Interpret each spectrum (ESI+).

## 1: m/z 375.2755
81.070 35
93.070 27
95.086 69 C7H11+
109.101 47 C8H13+
134.071 338 C7H8N3+
175.148 45 C13H19+
186.149 57 C10H20NO2+
210.185 157 C13H24NO+
225.185 39
242.212 999 C14H28NO2+
ID: Ion formula probably C21H35N4O2+. It comes off at 10.1 min.

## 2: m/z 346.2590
85.065 47 C5H9O+
95.086 33
97.101 87 C7H13+
107.086 159 C8H11+
109.101 31
125.096 270 C8H13O+
134.071 47
143.107 999 C8H15O2+
173.117 37
329.214 71
ID: C18H36NO5+; most likely C18H32O5 as [M+NH4]+. No structure assigned. It comes off at 10.1 min.

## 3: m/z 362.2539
83.086 615 C6H11+
95.086 580 C7H11+
101.060 716 C5H9O2+
111.044 911 C6H7O2+
111.081 689 C7H11O+
129.055 969 C6H9O3+
134.071 999
149.133 569 C11H17+
153.091 837 C9H13O2+
277.217 570
ID: C18H36NO6+; most likely C18H32O6 as [M+NH4]+. No structure assigned. Likely class: Fatty Acyls. It comes off at 10.1 min.

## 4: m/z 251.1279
95.086 26
149.023 999 C8H5O3+
177.055 179 C10H9O3+
233.096 36
233.154 50
ID: C14H19O4+; most likely C14H18O4 as [M+H]+. No structure assigned. Likely class: Benzene and substituted derivatives. It comes off at 10.1 min.
Ranked candidates for C14H18O4 [M+H]+: 2-O-butyl 1-O-ethyl benzene-1,2-dicarboxylate, CCCCOC(=O)c1ccccc1C(=O)OCC, p=0.30; 1-O-ethyl 2-O-(2-methylpropyl) benzene-1,2-dicarboxylate, CCOC(=O)c1ccccc1C(=O)OCC(C)C, p=0.04; something else, p=0.66

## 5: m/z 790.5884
87.044 37
97.065 36
99.081 55 C6H11O+
101.096 48 C6H13O+
115.075 187 C6H11O2+
117.091 999 C6H13O2+
157.123 22
175.133 392 C9H19O3+
233.175 146 C12H25O4+
291.217 25
ID: Likely CC(O)COC(C)COC(C)COC(C)COC(C)COC(C)COC(C)COC(C)COC(C)COC(C)COC(C)COC(C)COC(C)CO (C39H80O14, [M+NH4]+). Likely class: Organooxygen compounds. It comes off at 10.2 min.
Ranked candidates for C39H80O14 [M+NH4]+: CC(O)COC(C)COC(C)COC(C)COC(C)COC(C)COC(C)COC(C)COC(C)COC(C)COC(C)COC(C)COC(C)CO, p=0.76; something else, p=0.24

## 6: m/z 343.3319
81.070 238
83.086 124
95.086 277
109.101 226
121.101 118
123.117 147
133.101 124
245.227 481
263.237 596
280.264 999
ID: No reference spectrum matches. Candidate ion formulas, none certain: C20H43N2O2+ (score 0.44, explains 82%). Fragments with one fitting formula: 133.101 C10H13+, 123.117 C9H15+, 121.101 C9H13+, 109.101 C8H13+, 95.086 C7H11+, 83.086 C6H11+, 81.070 C6H9+. It comes off at 10.2 min.

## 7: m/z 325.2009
117.091 162 C6H13O2+
131.107 668 C7H15O2+
145.101 417 C11H13+
146.105 529
209.117 999 C12H17O3+
213.089 429
217.122 159
218.126 459
237.112 980 C13H17O4+
269.138 231 C14H21O5+
ID: C18H29O5+; most likely C18H28O5 as [M+H]+. No structure assigned. It comes off at 10.2 min.

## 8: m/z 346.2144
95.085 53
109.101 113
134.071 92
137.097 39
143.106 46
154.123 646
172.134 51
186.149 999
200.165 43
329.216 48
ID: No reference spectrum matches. No confident formula. Fragments with one fitting formula: 172.134 C9H18NO2+, 154.123 C9H16NO+, 134.071 C7H8N3+, 109.101 C8H13+, 95.085 C7H11+. It comes off at 10.2 min.

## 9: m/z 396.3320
85.101 261 C6H13+
89.060 665 C4H9O2+
91.054 999 C7H7+
93.070 311 C7H9+
133.086 446 C6H13O3+
133.101 223 C10H13+
134.071 693
213.980 123
239.149 242 C10H23O6+
379.306 360 C20H43O6+
ID: Ion formula probably C20H46NO6+. It comes off at 10.2 min.
Ranked candidates for C20H42O6 [M+NH4]+: 2-[2-[2-[2-(2-decoxyethoxy)ethoxy]ethoxy]ethoxy]ethanol, CCCCCCCCCCOCCOCCOCCOCCOCCO, p=0.29; CC(C)CCCCCCCOCCOCCOCCOCCOCCO, p=0.04; something else, p=0.67

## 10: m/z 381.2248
95.086 102 C7H11+
107.085 79 C8H11+
109.101 100 C8H13+
121.101 83 C9H13+
133.101 72 C10H13+
134.071 243
135.117 70 C10H15+
137.096 74 C9H13O+
145.043 77
381.227 999 C19H34NaO6+ precursor
ID: C19H34NaO6+; most likely C19H34O6 as [M+Na]+. No structure assigned. Likely class: Fatty Acyls. Another ion of the same compound would help confirm this. It comes off at 10.3 min.

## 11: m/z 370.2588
93.070 199 C7H9+
95.086 229 C7H11+
109.101 230 C8H13+
117.055 296 C5H9O3+
121.101 194 C9H13+
134.071 431
154.123 575 C9H16NO+
161.133 251 C12H17+
186.149 999 C10H20NO2+
201.164 261 C15H21+
ID: Ion formula probably C20H36NO5+. It comes off at 10.3 min.

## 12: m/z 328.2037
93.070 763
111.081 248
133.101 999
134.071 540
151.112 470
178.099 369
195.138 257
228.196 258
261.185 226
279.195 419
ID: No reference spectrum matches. No confident formula. Fragments with one fitting formula: 151.112 C10H15O+, 134.071 C7H8N3+, 133.101 C10H13+, 111.081 C7H11O+, 93.070 C7H9+. It comes off at 10.3 min.

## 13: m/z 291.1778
85.101 53 C6H13+
89.060 178
133.086 33
151.097 92
189.073 97 C12H13S+
191.089 33 C12H15S+
203.089 222 C13H15S+
217.105 56 C14H17S+
273.185 37
291.177 999 C18H27OS+ precursor
ID: Ion formula probably C18H27OS+. This scan alone may not settle the call. It comes off at 10.3 min.

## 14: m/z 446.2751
107.086 232 C8H11+
134.071 999
154.123 268 C9H16NO+
167.107 203 C10H15O2+
172.133 355 C9H18NO2+
173.137 198
251.200 285 C16H27O2+
268.227 564 C16H30NO2+
318.241 291
429.249 298 C22H37O8+
ID: Ion formula probably C22H40NO8+. It comes off at 10.4 min.

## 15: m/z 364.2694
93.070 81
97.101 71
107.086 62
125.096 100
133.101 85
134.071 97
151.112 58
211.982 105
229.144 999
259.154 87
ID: C18H38NO6+; most likely C18H34O6 as [M+NH4]+. No structure assigned. Much of the strong signal is not assigned to this ion. It comes off at 10.4 min.

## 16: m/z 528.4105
85.101 205 C6H13+
87.044 46 C4H7O2+
89.060 999 C4H9O2+
117.091 54 C6H13O2+
133.086 585 C6H13O3+
177.112 162 C8H17O4+
229.217 54 C14H29O2+
273.243 39
371.228 90 C16H35O9+
511.384 94 C26H55O9+
ID: Tentatively CCCCCCCCCCOCCOCCOCCOCCOCCOCCOCCOCCO or a related isomer (C26H54O9, [M+NH4]+). Likely class: Organooxygen compounds. It comes off at 10.4 min.
Ranked candidates for C26H54O9 [M+NH4]+: CCCCCCCCCCOCCOCCOCCOCCOCCOCCOCCOCCO, p=0.70; something else, p=0.30

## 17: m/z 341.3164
81.070 373 C6H9+
95.086 417 C7H11+
109.101 288 C8H13+
121.101 294 C9H13+
196.170 309 C12H22NO+
243.211 378
261.222 534
278.248 422 C18H32NO+
279.232 734
296.259 999 C18H34NO2+
ID: Ion formula probably C20H41N2O2+. Another ion of the same compound would help confirm this. It comes off at 10.4 min.

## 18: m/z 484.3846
85.101 230 C6H13+
87.044 38
89.060 999 C4H9O2+
117.091 50 C6H13O2+
133.086 570 C6H13O3+
177.112 156 C8H17O4+
229.216 88 C14H29O2+
273.243 61
327.202 106 C14H31O8+
467.358 165 C24H51O8+
ID: Tentatively CCCCCCCCCCOCCOCCOCCOCCOCCOCCOCCO or a related isomer (C24H50O8, [M+NH4]+). Likely class: Organooxygen compounds. It comes off at 10.4 min.
Ranked candidates for C24H50O8 [M+NH4]+: CCCCCCCCCCOCCOCCOCCOCCOCCOCCOCCO, p=0.66; something else, p=0.34

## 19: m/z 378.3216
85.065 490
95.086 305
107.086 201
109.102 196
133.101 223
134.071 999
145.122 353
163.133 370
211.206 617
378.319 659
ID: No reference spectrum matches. No confident formula. Fragments with one fitting formula: 163.133 C8H19O3+, 145.122 C8H17O2+, 134.071 C7H8N3+, 133.101 C10H13+, 109.102 C8H13+, 107.086 C8H11+, 95.086 C7H11+, 85.065 C5H9O+. It comes off at 10.4 min.

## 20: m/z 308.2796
85.101 201 C6H13+
89.060 945
107.070 57 C4H11O3+
133.086 224
151.097 999 C6H15O4+
291.253 131 C16H35O4+
ID: Tentatively 2-[2-(2-decoxyethoxy)ethoxy]ethanol, CCCCCCCCCCOCCOCCOCCO or a related isomer (C16H34O4, [M+NH4]+). Likely class: Organooxygen compounds. It comes off at 10.4 min.
Ranked candidates for C16H34O4 [M+NH4]+: 2-[2-(2-decoxyethoxy)ethoxy]ethanol, CCCCCCCCCCOCCOCCOCCO, p=0.56; 2-[2-[2-(8-methylnonoxy)ethoxy]ethoxy]ethanol, CC(C)CCCCCCCOCCOCCOCCO, p=0.11; something else, p=0.33

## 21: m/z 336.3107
81.070 290 C6H9+
85.101 215 C6H13+
89.060 999
90.063 250
95.086 312 C7H11+
133.086 327
213.185 671
245.227 361
263.237 359
280.263 327
ID: C18H42NO4+; most likely C18H38O4 as [M+NH4]+. No structure assigned. It comes off at 10.4 min.

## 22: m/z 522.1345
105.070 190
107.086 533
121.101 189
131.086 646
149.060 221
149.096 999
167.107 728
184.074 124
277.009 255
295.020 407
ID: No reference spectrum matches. No confident formula. Fragments with one fitting formula: 167.107 C10H15O2+, 149.096 C10H13O+, 131.086 C10H11+, 121.101 C9H13+, 107.086 C8H11+, 105.070 C8H9+. It comes off at 10.4 min.

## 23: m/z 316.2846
81.070 287 C6H9+
88.076 486 C4H10NO+
93.070 126 C7H9+
95.086 260 C7H11+
106.086 999 C4H12NO2+
109.101 137 C8H13+
133.101 118 C10H13+
134.071 249
255.232 210 C16H31O2+
267.195 162
ID: Composition C18H38NO3+; not identified further. Likely class: Fatty Acyls. This scan alone may not settle the call. It comes off at 10.5 min.

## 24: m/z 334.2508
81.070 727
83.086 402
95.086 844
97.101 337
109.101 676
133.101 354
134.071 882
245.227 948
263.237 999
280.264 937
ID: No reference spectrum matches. No confident formula. Fragments with one fitting formula: 134.071 C7H8N3+, 133.101 C10H13+, 109.101 C8H13+, 97.101 C7H13+, 95.086 C7H11+, 83.086 C6H11+, 81.070 C6H9+. It comes off at 10.5 min.

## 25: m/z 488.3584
89.060 999
121.065 637 C8H9O+
133.086 708
165.091 524 C10H13O2+
177.112 194
209.117 170 C12H17O3+
233.190 323 C16H25O+
277.216 451
359.206 716 C18H31O7+
471.332 455 C26H47O7+
ID: Likely CC(C)(C)CC(C)(C)c1ccc(OCCOCCOCCOCCOCCOCCO)cc1 (C26H46O7, [M+NH4]+). Likely class: Benzene and substituted derivatives. It comes off at 10.5 min.
Ranked candidates for C26H46O7 [M+NH4]+: CC(C)(C)CC(C)(C)c1ccc(OCCOCCOCCOCCOCCOCCO)cc1, p=0.78; something else, p=0.22

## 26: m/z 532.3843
89.060 999
121.065 271 C8H9O+
133.086 512
147.081 103 C10H11O+
165.091 193 C10H13O2+
177.112 114
233.190 200 C16H25O+
277.216 302 C18H29O2+
403.234 218 C20H35O8+
515.358 283 C28H51O8+
ID: Likely CC(C)(C)CC(C)(C)c1ccc(OCCOCCOCCOCCOCCOCCOCCO)cc1 (C28H50O8, [M+NH4]+). Likely class: Benzene and substituted derivatives. It comes off at 10.5 min.
Ranked candidates for C28H50O8 [M+NH4]+: CC(C)(C)CC(C)(C)c1ccc(OCCOCCOCCOCCOCCOCCOCCO)cc1, p=0.76; something else, p=0.24

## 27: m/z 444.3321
89.060 732
121.065 754 C8H9O+
133.086 582
147.080 119 C10H11O+
165.091 520 C10H13O2+
209.117 215 C12H17O3+
233.190 183 C16H25O+
277.216 182
315.180 999 C16H27O6+
427.305 275 C24H43O6+
ID: Likely CC(C)(C)CC(C)(C)c1ccc(OCCOCCOCCOCCOCCO)cc1 (C24H42O6, [M+NH4]+). Likely class: Benzene and substituted derivatives. It comes off at 10.5 min.
Ranked candidates for C24H42O6 [M+NH4]+: CC(C)(C)CC(C)(C)c1ccc(OCCOCCOCCOCCOCCO)cc1, p=0.76; something else, p=0.24

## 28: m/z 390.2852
81.070 151 C6H9+
93.070 231 C7H9+
95.086 172 C7H11+
107.086 147 C8H11+
109.101 247 C8H13+
130.123 147
133.101 214 C10H13+
134.071 404
156.102 999 C8H14NO2+
257.154 137
ID: Composition C20H40NO6+; not identified further. This scan alone may not settle the call. It comes off at 10.5 min.

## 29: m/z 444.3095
89.060 587 C4H9O2+
93.070 170 C7H9+
121.065 572 C8H9O+
133.086 497 C6H13O3+
165.091 425 C10H13O2+
199.073 272 C6H16O5P+
209.117 171 C12H17O3+
299.162 233 C12H28O6P+
315.180 999
427.306 309
ID: Ion formula probably C20H47NO7P+. This scan alone may not settle the call. It comes off at 10.5 min.

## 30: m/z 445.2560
89.060 127
121.065 105 C8H9O+
133.086 111
165.091 88 C10H13O2+
229.180 396 C13H25O3+
315.181 88 C16H27O6+
316.184 149
333.131 84 C16H22NaO6+
428.310 87
445.254 999 C24H38NaO6+ precursor
ID: C24H38NaO6+; most likely C24H38O6 as [M+Na]+. No structure assigned. This scan alone may not settle the call. It comes off at 10.5 min.

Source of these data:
Source given for the study: environmental samples
Mass spectrometer: Q Exactive
Study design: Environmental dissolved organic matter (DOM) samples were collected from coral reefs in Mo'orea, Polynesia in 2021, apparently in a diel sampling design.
Setting: coral reef
Material: reef water dissolved organic matter
Title: Moorea2021 Diel PearlJam Recharge
